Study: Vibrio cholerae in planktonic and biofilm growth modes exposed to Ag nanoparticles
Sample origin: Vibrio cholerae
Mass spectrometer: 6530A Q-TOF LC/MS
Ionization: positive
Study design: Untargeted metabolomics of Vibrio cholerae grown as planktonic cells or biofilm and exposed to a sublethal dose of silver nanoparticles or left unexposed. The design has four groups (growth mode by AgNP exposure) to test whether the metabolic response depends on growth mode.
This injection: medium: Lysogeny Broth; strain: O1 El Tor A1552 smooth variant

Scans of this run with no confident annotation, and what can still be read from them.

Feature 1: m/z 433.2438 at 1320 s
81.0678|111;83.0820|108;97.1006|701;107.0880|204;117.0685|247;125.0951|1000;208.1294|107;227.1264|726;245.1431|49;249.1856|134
Tentative composition C21H37O9+.

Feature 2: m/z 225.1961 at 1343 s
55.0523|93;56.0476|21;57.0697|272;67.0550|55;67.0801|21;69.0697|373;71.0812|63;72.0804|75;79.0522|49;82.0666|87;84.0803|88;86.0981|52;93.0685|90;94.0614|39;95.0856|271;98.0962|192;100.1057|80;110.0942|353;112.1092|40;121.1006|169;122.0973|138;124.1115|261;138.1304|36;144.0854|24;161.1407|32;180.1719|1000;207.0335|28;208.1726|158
The ion is C13H25N2O+.

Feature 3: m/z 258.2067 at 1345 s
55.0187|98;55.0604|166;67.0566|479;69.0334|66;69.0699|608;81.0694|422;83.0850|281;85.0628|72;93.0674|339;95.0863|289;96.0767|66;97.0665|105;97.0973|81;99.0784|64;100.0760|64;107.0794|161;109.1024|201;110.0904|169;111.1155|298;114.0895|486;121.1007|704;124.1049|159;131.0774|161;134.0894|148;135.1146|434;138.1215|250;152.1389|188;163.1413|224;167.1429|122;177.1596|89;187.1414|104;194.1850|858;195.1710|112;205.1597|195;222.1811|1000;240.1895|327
Mass differences fit C3H9NO2 to 167.1429. Tentative composition C14H28NO3+. Some main peaks are unassigned, so the spectrum may be mixed.

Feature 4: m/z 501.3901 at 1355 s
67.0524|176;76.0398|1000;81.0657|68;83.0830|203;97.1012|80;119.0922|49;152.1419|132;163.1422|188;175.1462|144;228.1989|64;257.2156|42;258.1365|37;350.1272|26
Low-mass fragments fit 97.1012 C7H13+, 76.0398 C2H6NO2+.

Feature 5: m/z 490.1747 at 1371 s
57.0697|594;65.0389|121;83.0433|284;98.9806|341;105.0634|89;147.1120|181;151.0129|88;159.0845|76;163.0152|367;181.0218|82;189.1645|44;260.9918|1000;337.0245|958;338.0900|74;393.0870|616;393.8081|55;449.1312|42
Low-mass fragments fit 147.1120 C6H15N2O2+, 65.0389 C5H5+, 57.0697 C4H9+.

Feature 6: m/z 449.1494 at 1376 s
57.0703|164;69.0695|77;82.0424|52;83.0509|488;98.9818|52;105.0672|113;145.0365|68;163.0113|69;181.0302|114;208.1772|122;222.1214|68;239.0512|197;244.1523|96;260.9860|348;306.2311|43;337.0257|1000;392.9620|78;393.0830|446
Mass differences fit C4H8 to 393.0830. Low-mass fragments fit 69.0695 C5H9+, 57.0703 C4H9+.

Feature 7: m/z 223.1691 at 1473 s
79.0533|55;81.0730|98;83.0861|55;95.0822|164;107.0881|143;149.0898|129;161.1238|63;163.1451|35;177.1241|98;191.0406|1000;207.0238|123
Tentative composition C14H23O2+. The call may need more than this one scan. Some main peaks are unassigned, so the spectrum may be mixed.

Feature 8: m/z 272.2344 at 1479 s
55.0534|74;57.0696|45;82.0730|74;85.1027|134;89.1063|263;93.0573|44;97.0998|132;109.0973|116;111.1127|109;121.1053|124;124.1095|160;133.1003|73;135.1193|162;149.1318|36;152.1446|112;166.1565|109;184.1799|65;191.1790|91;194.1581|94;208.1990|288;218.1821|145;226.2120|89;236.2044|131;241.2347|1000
Low-mass fragments fit 133.1003 C10H13+, 97.0998 C7H13+, 55.0534 C4H7+.
